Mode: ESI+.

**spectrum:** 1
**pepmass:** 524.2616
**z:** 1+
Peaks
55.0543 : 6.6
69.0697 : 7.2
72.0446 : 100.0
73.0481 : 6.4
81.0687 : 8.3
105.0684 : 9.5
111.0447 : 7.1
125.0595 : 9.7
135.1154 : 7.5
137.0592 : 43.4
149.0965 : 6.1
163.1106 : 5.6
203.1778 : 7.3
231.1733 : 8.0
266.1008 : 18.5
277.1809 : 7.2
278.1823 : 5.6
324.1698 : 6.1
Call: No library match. Tentative formulas, best first: C28H39NNaO7+ (76% of fragment height). Fragments with one fitting formula: 149.0965 C10H13O+, 111.0447 C6H7O2+, 72.0446 C3H6NO+, 69.0697 C5H9+, 55.0543 C4H7+. Elutes at 486 s.

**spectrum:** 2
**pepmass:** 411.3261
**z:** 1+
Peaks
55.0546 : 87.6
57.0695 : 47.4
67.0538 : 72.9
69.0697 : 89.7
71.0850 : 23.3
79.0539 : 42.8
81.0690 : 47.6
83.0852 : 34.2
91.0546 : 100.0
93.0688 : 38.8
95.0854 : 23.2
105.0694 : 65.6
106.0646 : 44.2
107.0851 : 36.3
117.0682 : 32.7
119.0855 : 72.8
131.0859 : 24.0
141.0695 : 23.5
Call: Ion C28H43O2+, likely [M+H]+ of C28H42O2; structure open. Elutes at 492 s.
Peak formulas, by exact mass: 55.0546: C4H7+; 57.0695: C4H9+; 67.0538: C5H7+; 69.0697: C5H9+; 71.0850: C5H11+; 79.0539: C6H7+; 81.0690: C6H9+; 83.0852: C6H11+; 91.0546: C7H7+; 95.0854: C7H11+; 105.0694: C8H9+; 107.0851: C8H11+; 119.0855: C9H11+; 131.0859: C10H11+; 141.0695: C11H9+

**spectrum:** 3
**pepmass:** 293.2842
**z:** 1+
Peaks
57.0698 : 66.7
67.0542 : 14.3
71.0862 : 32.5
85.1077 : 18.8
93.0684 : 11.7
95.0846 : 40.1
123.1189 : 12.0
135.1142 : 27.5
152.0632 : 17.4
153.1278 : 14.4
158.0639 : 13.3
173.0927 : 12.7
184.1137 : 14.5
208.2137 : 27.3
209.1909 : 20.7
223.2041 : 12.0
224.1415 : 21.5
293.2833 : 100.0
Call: The ion is C20H37O+. Elutes at 499 s.

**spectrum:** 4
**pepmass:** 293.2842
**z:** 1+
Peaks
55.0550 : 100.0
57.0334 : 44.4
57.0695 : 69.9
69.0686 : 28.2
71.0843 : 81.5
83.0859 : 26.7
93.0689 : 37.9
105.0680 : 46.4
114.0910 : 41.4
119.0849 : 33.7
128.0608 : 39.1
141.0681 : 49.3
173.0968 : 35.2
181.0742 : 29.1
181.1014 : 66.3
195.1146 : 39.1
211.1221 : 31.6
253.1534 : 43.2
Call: Best ion formula, uncertain: C20H37O+. Elutes at 499 s.

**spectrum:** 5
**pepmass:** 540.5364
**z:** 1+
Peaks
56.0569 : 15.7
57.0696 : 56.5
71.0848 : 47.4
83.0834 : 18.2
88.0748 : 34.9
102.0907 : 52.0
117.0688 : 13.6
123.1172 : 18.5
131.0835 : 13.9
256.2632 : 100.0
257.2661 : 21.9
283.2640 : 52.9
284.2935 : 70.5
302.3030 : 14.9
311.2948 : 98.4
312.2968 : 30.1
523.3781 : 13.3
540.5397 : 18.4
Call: Best ion formula, uncertain: C34H70NO3+. Elutes at 500 s.
Peak formulas, by exact mass: 57.0696: C4H9+; 71.0848: C5H11+; 88.0748: C4H10NO+; 102.0907: C5H12NO+; 123.1172: C9H15+; 256.2632: C16H34NO+; 283.2640: C18H35O2+; 284.2935: C18H38NO+; 311.2948: C20H39O2+; 540.5397: precursor

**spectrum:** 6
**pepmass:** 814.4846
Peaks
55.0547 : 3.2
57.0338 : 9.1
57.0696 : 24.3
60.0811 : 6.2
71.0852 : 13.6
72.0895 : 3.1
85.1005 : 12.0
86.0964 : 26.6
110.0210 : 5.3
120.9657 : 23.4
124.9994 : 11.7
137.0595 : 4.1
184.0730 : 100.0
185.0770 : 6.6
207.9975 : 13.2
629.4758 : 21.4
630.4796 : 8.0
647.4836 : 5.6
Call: Best ion formula, uncertain: C40H74NNaO12P+. Class: Glycerophospholipids. This scan alone may not settle the call. Elutes at 502 s.
Peak formulas, by exact mass: 57.0338: C3H5O+; 57.0696: C4H9+; 60.0811: C3H10N+; 71.0852: C5H11+; 85.1005: C6H13+; 86.0964: C5H12N+; 110.0210: C3H5NNaO2+; 137.0595: C8H9O2+; 207.9975: C3H8NNaO6P+; 647.4836: C37H68NaO7+

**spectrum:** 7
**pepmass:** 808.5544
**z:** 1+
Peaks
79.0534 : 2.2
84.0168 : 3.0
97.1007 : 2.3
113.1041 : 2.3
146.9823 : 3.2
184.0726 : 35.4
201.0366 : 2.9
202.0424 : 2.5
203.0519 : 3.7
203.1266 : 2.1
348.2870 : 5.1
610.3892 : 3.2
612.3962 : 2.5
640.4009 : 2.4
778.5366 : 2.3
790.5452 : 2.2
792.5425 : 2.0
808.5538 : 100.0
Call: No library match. No formula scored well. Fragments with one fitting formula: 97.1007 C7H13+, 79.0534 C6H7+. Elutes at 502 s.

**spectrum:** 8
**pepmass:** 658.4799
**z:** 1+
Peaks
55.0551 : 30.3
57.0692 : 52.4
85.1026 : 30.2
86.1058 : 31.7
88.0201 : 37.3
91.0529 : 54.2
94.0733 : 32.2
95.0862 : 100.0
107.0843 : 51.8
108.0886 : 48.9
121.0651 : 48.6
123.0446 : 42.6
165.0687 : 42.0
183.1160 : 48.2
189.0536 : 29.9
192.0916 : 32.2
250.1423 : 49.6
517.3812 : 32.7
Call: Best ion formula, uncertain: C36H69NO7P+. This scan alone may not settle the call. Elutes at 505 s.

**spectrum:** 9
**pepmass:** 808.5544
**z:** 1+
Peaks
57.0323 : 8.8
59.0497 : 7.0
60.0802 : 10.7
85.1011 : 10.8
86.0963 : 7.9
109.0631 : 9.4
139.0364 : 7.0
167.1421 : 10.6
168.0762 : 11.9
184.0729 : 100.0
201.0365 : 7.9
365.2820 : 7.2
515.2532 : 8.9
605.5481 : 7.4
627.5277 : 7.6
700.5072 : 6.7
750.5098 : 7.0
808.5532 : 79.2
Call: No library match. No formula scored well. Fragments with one fitting formula: 168.0762 C7H10N3O2+, 86.0963 C5H12N+, 85.1011 C6H13+, 60.0802 C3H10N+, 59.0497 C3H7O+. Elutes at 505 s.

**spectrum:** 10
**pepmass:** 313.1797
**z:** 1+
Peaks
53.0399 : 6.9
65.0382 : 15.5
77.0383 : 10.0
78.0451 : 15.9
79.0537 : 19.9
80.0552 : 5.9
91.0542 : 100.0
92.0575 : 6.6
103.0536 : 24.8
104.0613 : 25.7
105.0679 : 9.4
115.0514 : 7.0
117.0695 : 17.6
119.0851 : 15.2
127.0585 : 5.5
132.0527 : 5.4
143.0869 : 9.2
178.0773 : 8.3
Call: Ion C20H25O3+, likely [M+H]+ of C20H24O3; structure open. Elutes at 506 s.
Peak formulas, by exact mass: 65.0382: C5H5+; 77.0383: C6H5+; 79.0537: C6H7+; 91.0542: C7H7+; 103.0536: C8H7+; 104.0613: C8H8+•; 117.0695: C9H9+; 119.0851: C9H11+

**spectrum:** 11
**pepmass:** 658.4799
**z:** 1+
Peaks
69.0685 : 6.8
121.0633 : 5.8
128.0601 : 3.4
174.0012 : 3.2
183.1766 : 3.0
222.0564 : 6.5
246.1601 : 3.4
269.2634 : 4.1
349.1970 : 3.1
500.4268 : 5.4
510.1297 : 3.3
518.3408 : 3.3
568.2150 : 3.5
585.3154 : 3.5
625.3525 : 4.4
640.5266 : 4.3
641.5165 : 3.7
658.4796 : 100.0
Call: Best ion formula, uncertain: C36H69NO7P+. This scan alone may not settle the call. Elutes at 506 s.

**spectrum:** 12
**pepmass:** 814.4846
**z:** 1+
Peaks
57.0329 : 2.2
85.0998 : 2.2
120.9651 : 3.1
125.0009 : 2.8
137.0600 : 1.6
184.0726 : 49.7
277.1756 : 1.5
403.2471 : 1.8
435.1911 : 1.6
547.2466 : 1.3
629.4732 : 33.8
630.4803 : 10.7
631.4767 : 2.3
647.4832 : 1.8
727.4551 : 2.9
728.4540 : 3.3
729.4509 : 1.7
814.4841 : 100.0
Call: Best ion formula, uncertain: C40H74NNaO12P+. Class: Glycerophospholipids. Elutes at 507 s.
Peak formulas, by exact mass: 57.0329: C3H5O+; 630.4803: C33H70NNaO6P+; 814.4841: precursor

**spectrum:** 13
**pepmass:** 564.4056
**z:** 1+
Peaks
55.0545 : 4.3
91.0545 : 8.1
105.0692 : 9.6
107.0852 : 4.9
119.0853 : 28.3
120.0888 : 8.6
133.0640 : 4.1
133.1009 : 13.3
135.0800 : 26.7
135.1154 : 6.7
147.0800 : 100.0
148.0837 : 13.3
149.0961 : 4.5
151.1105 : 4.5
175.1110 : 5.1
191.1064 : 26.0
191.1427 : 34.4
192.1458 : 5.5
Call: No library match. No formula scored well. Fragments with one fitting formula: 133.1009 C10H13+, 119.0853 C9H11+, 105.0692 C8H9+, 91.0545 C7H7+. Elutes at 508 s.

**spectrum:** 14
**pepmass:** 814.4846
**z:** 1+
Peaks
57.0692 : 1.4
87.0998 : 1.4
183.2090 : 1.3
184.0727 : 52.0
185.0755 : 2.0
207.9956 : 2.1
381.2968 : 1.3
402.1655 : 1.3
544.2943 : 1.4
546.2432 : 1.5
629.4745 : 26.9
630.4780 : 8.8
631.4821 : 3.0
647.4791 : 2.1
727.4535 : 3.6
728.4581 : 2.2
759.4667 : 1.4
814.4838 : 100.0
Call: Best ion formula, uncertain: C40H74NNaO12P+. Class: Glycerophospholipids. Elutes at 509 s.

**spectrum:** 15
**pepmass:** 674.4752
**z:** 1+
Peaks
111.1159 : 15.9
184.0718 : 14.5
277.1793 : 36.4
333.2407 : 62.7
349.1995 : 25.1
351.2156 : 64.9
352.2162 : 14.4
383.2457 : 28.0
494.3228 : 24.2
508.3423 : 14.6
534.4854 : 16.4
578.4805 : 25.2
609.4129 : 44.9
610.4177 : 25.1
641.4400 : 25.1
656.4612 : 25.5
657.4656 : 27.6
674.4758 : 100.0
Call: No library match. Tentative formulas, best first: C38H64N3O7+ (87% of fragment height). Fragments with one fitting formula: 111.1159 C8H15+. Elutes at 511 s.

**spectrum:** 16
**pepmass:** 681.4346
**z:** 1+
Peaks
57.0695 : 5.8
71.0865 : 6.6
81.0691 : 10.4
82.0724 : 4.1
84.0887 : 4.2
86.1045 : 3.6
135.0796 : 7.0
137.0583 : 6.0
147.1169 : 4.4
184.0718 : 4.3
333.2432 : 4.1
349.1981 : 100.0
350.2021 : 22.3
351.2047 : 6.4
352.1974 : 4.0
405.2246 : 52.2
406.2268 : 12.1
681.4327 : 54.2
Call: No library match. No formula scored well. Fragments with one fitting formula: 81.0691 C6H9+, 57.0695 C4H9+. Elutes at 512 s.

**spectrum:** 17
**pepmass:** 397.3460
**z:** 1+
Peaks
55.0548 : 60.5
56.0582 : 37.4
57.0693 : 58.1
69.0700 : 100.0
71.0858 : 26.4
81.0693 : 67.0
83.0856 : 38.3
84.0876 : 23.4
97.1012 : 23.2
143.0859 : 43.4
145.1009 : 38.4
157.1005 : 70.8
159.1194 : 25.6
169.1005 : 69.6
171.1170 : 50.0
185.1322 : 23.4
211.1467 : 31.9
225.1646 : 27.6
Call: Ion C28H45O+, likely [M+H]+ of C28H44O; structure open. Elutes at 512 s.
Possible structures for C28H44O [M+H]+ (probability): Ergosterol, CC(C)C(C)C=CC(C)C1CCC2C3=CC=C4CC(O)CCC4(C)C3CCC21C: 30%; Vitamin D2, C=C1CCC(O)CC1=CC=C1CCCC2(C)C1CCC2C(C)C=CC(C)C(C)C: 6%; Cc1c2c(cc3c1CCC1(C)C3CCC1C(C)CCC(C)C(C)C)CCC(O)C2 (in silico): 3%; none of these: 61%
Peak formulas, by exact mass: 55.0548: C4H7+; 57.0693: C4H9+; 69.0700: C5H9+; 71.0858: C5H11+; 81.0693: C6H9+; 83.0856: C6H11+; 97.1012: C7H13+; 143.0859: C11H11+; 145.1009: C11H13+; 157.1005: C12H13+; 169.1005: C13H13+; 171.1170: C13H15+; 185.1322: C14H17+; 225.1646: C17H21+

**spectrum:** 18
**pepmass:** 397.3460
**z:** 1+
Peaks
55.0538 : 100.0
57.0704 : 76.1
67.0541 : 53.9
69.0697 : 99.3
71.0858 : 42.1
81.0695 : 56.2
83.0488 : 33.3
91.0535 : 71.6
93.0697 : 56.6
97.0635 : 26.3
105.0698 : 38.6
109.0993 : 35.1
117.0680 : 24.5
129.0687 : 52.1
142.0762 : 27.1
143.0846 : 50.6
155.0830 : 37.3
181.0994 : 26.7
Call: Best ion formula, uncertain: C28H45O+. Elutes at 512 s.
Peak formulas, by exact mass: 55.0538: C4H7+; 57.0704: C4H9+; 67.0541: C5H7+; 69.0697: C5H9+; 71.0858: C5H11+; 81.0695: C6H9+; 83.0488: C5H7O+; 91.0535: C7H7+; 93.0697: C7H9+; 105.0698: C8H9+; 143.0846: C11H11+

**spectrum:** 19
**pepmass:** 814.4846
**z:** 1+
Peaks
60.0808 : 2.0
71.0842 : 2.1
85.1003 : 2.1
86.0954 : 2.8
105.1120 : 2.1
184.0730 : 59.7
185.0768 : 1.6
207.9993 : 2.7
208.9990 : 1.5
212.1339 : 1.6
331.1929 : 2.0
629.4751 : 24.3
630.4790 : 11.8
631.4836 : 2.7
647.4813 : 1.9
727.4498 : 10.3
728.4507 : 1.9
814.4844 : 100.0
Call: Best ion formula, uncertain: C40H74NNaO12P+. Class: Glycerophospholipids. Elutes at 513 s.
Peak formulas, by exact mass: 86.0954: C5H12N+; 727.4498: C37H69NaO10P+ (C3H5NO2 lost); 814.4844: precursor

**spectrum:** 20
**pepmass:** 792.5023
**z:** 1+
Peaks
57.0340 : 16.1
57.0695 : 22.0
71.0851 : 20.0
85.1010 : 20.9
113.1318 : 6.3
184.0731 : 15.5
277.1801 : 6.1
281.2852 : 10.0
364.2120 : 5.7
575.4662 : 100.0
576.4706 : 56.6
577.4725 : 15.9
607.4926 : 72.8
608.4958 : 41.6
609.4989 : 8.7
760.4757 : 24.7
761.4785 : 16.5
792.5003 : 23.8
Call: Ion C40H75NO12P+, likely [M+H]+ of C40H74NO12P; structure open. Elutes at 514 s.
Peak formulas, by exact mass: 57.0340: C3H5O+; 57.0695: C4H9+; 71.0851: C5H11+; 85.1010: C6H13+; 113.1318: C8H17+; 184.0731: C5H15NO4P+; 277.1801: C17H25O3+; 281.2852: C19H37O+; 364.2120: C20H30NO5+; 575.4662: C36H63O5+; 607.4926: C37H67O6+; 608.4958: C37H69O4P+•; 760.4757: C39H71NO11P+ (CH4O lost); 792.5003: precursor

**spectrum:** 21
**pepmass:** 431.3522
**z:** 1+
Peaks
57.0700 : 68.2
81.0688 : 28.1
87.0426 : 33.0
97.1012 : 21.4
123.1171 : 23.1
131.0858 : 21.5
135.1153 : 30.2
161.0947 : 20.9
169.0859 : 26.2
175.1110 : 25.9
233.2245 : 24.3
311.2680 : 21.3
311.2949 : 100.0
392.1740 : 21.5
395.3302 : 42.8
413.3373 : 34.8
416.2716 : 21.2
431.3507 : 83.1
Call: The ion is C28H47O3+. Elutes at 515 s.

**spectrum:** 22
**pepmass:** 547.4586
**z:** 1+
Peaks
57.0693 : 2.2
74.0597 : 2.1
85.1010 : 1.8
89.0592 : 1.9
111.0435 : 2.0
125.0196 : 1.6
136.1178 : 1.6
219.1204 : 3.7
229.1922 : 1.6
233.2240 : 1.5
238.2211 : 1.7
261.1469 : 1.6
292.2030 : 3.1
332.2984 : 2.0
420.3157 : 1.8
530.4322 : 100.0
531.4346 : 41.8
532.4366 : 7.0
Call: Ion C32H59N4O3+, likely [M+NH4]+ of C32H55N3O3; structure open. This scan alone may not settle the call. Elutes at 516 s.
Possible structures for C32H55N3O3 [M+NH4]+ (probability): CCCCCCCCCCCCCCCC(=O)Nc1cc(NC(=O)C(C)(C)C)cc(NC(=O)C(C)(C)C)c1 (in silico): 13%; none of these: 87%
Peak formulas, by exact mass: 530.4322: C32H56N3O3+ (NH3 lost)

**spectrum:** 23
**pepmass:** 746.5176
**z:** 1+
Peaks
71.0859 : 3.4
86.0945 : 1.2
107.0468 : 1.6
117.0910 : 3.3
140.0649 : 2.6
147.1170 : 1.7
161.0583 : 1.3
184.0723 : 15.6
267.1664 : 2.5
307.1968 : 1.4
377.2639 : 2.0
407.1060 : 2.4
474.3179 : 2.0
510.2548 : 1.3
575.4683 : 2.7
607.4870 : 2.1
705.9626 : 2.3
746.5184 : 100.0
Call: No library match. No formula scored well. Fragments with one fitting formula: 147.1170 C11H15+, 117.0910 C6H13O2+, 71.0859 C5H11+. Elutes at 518 s.

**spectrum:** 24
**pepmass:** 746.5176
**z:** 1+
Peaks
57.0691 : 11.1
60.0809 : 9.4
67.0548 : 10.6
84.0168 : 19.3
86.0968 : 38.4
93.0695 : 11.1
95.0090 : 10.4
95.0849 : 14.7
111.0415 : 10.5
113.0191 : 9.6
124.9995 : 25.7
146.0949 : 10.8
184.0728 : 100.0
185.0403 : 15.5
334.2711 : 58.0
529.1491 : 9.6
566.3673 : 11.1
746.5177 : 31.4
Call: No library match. No formula scored well. Fragments with one fitting formula: 95.0849 C7H11+, 93.0695 C7H9+, 86.0968 C5H12N+, 67.0548 C5H7+, 60.0809 C3H10N+, 57.0691 C4H9+. Elutes at 518 s.

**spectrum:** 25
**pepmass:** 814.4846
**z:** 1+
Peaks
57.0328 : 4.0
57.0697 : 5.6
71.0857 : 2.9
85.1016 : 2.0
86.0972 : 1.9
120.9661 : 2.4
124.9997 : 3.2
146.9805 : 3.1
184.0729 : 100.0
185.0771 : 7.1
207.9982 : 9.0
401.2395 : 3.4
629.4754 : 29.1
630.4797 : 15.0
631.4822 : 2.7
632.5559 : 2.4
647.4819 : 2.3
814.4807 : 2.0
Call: Best ion formula, uncertain: C40H74NNaO12P+. Elutes at 519 s.
Peak formulas, by exact mass: 57.0328: C3H5O+; 57.0697: C4H9+; 207.9982: C3H8NNaO6P+; 630.4797: C33H70NNaO6P+; 814.4807: precursor

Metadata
Organism or sample type: Tunicata
MS platform: 6545 Q-TOF LC/MS
Preparation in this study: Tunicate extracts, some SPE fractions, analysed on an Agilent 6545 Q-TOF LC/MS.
Method: Agilent 6545 Q-TOF LC/MS
Material: tunicate
Dataset: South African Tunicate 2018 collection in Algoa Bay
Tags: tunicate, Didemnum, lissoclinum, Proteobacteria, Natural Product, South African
